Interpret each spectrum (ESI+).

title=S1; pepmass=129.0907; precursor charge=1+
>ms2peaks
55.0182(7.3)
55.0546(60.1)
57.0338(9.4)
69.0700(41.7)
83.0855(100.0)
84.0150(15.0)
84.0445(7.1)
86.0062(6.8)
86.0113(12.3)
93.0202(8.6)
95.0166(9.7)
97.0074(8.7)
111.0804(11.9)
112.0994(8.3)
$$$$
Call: Ion C7H13O2+, likely [M+H]+ of C7H12O2; structure open. Likely class: Lactones. Estimated probability 0.90. It comes off at 186 s.
Chance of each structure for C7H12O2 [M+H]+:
  0.04 CCC1CCCC(=O)O1
  0.04 4-butan-2-yloxetan-2-one, CCC(C)C1CC(=O)O1
  0.04 CC1CCC(=O)OC1C
  0.88 other
Peaks:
  111.0804 C7H11O+ (loss of H2O)
  83.0855 C6H11+ (loss of CH2O2)
  69.0700 C5H9+ (loss of C2H4O2)
  57.0338 C3H5O+ (loss of C4H8O)
  55.0546 C4H7+ (loss of C3H6O2)
  55.0182 C3H3O+ (loss of C4H10O)

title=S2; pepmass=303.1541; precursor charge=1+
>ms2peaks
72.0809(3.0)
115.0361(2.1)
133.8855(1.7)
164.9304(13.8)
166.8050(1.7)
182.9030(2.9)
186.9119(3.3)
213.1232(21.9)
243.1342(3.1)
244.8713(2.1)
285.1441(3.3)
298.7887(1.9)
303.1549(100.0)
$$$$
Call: Precursor loses H2O to 285.1441, C2H4O2 to 243.1342. Fragments with one fitting formula: 72.0809 C4H10N+. No confident formula. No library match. It comes off at 39 s.

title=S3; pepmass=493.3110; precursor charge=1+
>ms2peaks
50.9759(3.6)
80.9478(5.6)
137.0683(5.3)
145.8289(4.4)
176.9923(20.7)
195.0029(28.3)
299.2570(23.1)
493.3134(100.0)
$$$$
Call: Ion formula C26H46NaO7+; adduct and structure open. This ion alone may not settle the call. It comes off at 444 s.

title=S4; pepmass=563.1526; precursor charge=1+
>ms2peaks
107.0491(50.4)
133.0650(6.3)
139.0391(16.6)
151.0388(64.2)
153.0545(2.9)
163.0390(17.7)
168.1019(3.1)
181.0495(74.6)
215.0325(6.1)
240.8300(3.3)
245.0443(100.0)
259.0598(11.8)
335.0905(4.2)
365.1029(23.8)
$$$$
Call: Best ion formula, uncertain: C30H27O11+. Estimated probability 0.51. It comes off at 268 s.
Peaks:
  365.1029 C21H17O6+
  335.0905 C20H15O5+
  259.0598 C14H11O5+
  245.0443 C13H9O5+
  181.0495 C9H9O4+
  163.0390 C9H7O3+
  151.0388 C8H7O3+
  139.0391 C7H7O3+
  133.0650 C9H9O+
  107.0491 C7H7O+

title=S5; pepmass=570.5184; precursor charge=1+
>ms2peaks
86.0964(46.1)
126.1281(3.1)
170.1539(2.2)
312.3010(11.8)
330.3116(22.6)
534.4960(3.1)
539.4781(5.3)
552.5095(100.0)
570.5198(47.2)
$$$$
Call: Ion C33H68N3O4+, likely [M+H]+ of C33H67N3O4; structure open. Estimated probability 0.71. It comes off at 308 s.
Peaks:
  570.5198 precursor
  552.5095 C33H66N3O3+ (loss of H2O)
  539.4781 C32H63N2O4+ (loss of CH5N)
  330.3116 C18H40N3O2+
  312.3010 C18H38N3O+
  86.0964 C5H12N+

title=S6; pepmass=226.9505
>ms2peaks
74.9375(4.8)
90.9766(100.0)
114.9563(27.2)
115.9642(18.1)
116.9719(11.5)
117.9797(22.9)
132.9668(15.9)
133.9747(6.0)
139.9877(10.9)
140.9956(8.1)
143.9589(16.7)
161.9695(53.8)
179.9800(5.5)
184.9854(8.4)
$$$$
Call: Likely inorganic or metal-containing ion. Estimated probability 0.80. It comes off at 494 s.

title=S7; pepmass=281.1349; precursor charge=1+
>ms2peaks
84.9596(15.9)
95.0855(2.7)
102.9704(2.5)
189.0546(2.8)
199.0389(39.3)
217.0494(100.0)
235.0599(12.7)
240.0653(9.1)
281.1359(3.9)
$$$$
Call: Best ion formula, uncertain: C13H22NaO5+. This ion alone may not settle the call. Much of the strong signal is not assigned to this ion. It comes off at 303 s.

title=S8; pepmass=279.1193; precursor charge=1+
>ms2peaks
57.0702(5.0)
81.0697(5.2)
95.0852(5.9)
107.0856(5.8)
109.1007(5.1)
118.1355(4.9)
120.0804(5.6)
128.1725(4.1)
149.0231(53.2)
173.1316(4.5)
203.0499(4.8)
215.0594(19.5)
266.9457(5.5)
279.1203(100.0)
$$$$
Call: Fragments with one fitting formula: 120.0804 C8H10N+, 109.1007 C8H13+, 107.0856 C8H11+, 95.0852 C7H11+, 81.0697 C6H9+, 57.0702 C4H9+. No confident formula. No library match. It comes off at 224 s.

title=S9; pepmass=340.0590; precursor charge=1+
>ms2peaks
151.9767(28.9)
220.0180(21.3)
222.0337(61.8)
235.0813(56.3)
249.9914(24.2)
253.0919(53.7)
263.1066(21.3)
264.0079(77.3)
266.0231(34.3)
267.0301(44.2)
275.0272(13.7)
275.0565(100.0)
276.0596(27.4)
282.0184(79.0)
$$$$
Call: No confident formula. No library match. It comes off at 256 s.

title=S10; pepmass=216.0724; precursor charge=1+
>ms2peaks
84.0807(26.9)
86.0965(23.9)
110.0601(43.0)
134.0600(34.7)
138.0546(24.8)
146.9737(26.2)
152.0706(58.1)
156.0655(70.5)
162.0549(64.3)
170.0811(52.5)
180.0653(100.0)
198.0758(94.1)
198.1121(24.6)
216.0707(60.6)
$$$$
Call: Fragments with one fitting formula: 170.0811 C8H12NO3+, 156.0655 C7H10NO3+, 152.0706 C8H10NO2+, 138.0546 C7H8NO2+, 84.0807 C5H10N+. Possible markers: 84.0807 (lysine or pipecolate immonium). No confident formula. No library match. It comes off at 41 s.

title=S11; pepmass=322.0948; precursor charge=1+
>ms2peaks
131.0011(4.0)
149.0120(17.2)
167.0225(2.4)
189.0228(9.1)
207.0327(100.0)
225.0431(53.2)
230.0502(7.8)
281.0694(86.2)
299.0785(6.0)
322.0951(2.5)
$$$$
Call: Likely siloxane background ion. Estimated probability 0.95. It comes off at 277 s.

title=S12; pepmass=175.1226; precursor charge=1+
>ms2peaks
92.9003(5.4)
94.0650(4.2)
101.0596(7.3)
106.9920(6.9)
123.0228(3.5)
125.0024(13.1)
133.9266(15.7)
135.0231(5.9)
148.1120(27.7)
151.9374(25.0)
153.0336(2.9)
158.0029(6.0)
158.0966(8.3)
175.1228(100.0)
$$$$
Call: Best ion formula, uncertain: C11H15N2+. May be an in-source fragment. It comes off at 149 s.

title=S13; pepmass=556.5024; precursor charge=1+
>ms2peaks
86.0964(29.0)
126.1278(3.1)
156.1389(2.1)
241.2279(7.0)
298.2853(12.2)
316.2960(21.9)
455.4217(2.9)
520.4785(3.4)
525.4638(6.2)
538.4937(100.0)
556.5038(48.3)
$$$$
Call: Precursor loses H2O to 538.4937. Formula candidates: C32H66N3O4+ (score 0.66, explains 84%). Top candidate: [M+H]+ of C32H65N3O4. Assuming C32H66N3O4+: fragments: 538.4937 C32H64N3O3+, 525.4638 C31H61N2O4+, 316.2960 C17H38N3O2+, 298.2853 C17H36N3O+, 241.2279 C14H29N2O+, 86.0964 C5H12N+. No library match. It comes off at 301 s.

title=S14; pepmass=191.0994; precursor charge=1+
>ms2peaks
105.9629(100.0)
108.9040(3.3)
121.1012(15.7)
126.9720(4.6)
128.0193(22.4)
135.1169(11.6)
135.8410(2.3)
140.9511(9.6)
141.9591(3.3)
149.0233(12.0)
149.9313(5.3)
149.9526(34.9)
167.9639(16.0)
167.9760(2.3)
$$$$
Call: No confident formula. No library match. It comes off at 441 s.

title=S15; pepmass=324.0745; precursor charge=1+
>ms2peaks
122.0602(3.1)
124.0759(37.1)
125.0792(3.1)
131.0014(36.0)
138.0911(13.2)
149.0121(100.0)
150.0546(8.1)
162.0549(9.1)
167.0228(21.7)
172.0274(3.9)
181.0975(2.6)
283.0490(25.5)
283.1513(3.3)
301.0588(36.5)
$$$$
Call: Fragments with one fitting formula: 138.0911 C8H12NO+, 124.0759 C7H10NO+. No confident formula. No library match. It comes off at 195 s.

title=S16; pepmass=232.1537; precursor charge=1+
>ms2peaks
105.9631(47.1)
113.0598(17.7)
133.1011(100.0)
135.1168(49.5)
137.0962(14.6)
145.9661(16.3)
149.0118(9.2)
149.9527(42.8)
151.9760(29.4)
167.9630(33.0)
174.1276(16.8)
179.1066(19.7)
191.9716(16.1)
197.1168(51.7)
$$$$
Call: Best ion formula, uncertain: C11H22NO4+. Estimated probability 0.89. It comes off at 192 s.
Peaks:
  197.1168 C11H17O3+ (loss of H2O + NH3)
  179.1066 C11H15O2+ (loss of 2 H2O + NH3)
  137.0962 C9H13O+ (loss of C2H9NO3)
  135.1168 C10H15+ (loss of CH7NO4)
  133.1011 C10H13+ (loss of CH9NO4)
  113.0598 C6H9O2+

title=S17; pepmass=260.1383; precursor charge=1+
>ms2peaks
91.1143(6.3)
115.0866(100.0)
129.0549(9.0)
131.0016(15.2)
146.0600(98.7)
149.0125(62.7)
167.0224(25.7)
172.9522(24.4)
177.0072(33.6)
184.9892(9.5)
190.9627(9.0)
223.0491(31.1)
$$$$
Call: Fragments with one fitting formula: 115.0866 C5H11N2O+. No confident formula. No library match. It comes off at 213 s.

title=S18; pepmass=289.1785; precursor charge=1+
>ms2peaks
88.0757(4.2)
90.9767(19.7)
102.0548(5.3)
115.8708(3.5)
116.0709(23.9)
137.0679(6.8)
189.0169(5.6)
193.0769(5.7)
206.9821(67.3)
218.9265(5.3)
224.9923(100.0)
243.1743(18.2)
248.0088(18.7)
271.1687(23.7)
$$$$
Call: Precursor loses H2O to 271.1687, CH2O2 to 243.1743. No confident formula. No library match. It comes off at 397 s.

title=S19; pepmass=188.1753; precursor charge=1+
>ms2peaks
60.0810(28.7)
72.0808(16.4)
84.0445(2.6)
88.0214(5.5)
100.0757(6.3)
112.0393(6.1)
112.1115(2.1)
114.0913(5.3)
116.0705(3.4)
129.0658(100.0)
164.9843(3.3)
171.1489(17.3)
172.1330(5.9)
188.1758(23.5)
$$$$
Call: Ion C9H22N3O+, likely [M+H]+ of C9H21N3O; structure open. Much of the strong signal is not assigned to this ion. It comes off at 38 s.

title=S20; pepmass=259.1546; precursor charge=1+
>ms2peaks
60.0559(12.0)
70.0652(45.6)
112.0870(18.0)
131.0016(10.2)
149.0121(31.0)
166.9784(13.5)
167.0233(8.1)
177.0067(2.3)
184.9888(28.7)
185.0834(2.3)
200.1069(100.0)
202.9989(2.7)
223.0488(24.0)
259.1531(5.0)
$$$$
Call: Fragments with one fitting formula: 112.0870 C5H10N3+, 70.0652 C4H8N+. Possible markers: 70.0652 (proline immonium). No confident formula. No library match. It comes off at 121 s.

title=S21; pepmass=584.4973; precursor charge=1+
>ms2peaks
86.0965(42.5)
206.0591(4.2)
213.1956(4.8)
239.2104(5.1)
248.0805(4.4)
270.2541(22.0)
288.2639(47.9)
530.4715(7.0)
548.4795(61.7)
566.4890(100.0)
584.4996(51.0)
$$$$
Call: Ion C33H66N3O5+, likely [M+H]+ of C33H65N3O5; structure open. Estimated probability 0.71. It comes off at 291 s.
Peaks:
  584.4996 precursor
  566.4890 C33H64N3O4+ (loss of H2O)
  548.4795 C33H62N3O3+ (loss of 2 H2O)
  288.2639 C15H34N3O2+
  270.2541 C15H32N3O+
  213.1956 C12H25N2O+
  86.0965 C5H12N+

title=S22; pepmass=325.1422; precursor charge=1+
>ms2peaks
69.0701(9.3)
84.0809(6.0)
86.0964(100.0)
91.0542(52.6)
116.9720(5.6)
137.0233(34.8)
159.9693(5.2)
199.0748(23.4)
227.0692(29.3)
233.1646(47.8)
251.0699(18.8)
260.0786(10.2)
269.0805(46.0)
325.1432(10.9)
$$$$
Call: Precursor loses C4H8 to 269.0805. Fragments with one fitting formula: 91.0542 C7H7+, 86.0964 C5H12N+, 84.0809 C5H10N+, 69.0701 C5H9+. Possible markers: 91.0542 (benzyl or tropylium), 86.0964 (leucine or isoleucine immonium). No confident formula. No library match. It comes off at 345 s.

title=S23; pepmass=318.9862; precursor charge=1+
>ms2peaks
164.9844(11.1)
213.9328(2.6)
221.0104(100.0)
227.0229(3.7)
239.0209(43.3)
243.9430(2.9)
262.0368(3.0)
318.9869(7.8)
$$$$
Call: Precursor loses HPO3 to 239.0209, H3PO4 to 221.0104. No confident formula. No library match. It comes off at 54 s.

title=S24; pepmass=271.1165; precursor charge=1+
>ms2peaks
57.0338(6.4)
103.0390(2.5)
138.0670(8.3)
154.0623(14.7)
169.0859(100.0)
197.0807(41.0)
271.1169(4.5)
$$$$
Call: Tentatively [2-(3,4,5-trimethoxyphenyl)-1,3-dioxolan-4-yl]methanol, COc1cc(C2OCC(CO)O2)cc(OC)c1OC (C13H18O6, [M+H]+). Estimated probability 0.56. It comes off at 232 s.
Chance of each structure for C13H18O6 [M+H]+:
  0.56 [2-(3,4,5-trimethoxyphenyl)-1,3-dioxolan-4-yl]methanol, COc1cc(C2OCC(CO)O2)cc(OC)c1OC
  0.44 other
Peaks:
  271.1169 precursor
  197.0807 C10H13O4+ (loss of C3H6O2)
  169.0859 C9H13O3+
  154.0623 C8H10O3+•
  57.0338 C3H5O+

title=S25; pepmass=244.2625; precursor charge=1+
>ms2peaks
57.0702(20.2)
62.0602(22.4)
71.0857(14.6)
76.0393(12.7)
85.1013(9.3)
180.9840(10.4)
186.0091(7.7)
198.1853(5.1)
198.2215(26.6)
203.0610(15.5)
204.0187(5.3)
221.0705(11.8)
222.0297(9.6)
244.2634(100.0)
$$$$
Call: Ion C15H34NO+, likely [M+H]+ of C15H33NO; structure open. It comes off at 334 s.

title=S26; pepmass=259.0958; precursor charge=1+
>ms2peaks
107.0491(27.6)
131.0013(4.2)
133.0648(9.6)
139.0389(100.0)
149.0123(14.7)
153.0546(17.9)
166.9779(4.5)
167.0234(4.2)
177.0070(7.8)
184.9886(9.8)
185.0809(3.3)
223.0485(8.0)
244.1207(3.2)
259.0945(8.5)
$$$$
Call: Ion C15H15O4+, likely [M+H]+ of C15H14O4; structure open. Estimated probability 0.86. It comes off at 207 s.
Chance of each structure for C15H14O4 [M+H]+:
  0.13 Apigeniflavan, Oc1ccc(C2CCc3c(O)cc(O)cc3O2)cc1
  0.11 5'-Hydroxyequol, Oc1ccc(C2COc3cc(O)cc(O)c3C2)cc1
  0.76 other
Peaks:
  259.0945 precursor
  153.0546 C8H9O3+
  139.0389 C7H7O3+
  133.0648 C9H9O+
  107.0491 C7H7O+

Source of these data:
Organism or sample type: Elephas maximus
Instrument: Q Exactive
Run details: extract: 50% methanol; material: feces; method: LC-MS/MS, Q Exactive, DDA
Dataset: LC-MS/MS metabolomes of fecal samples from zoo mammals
Keywords: Feces
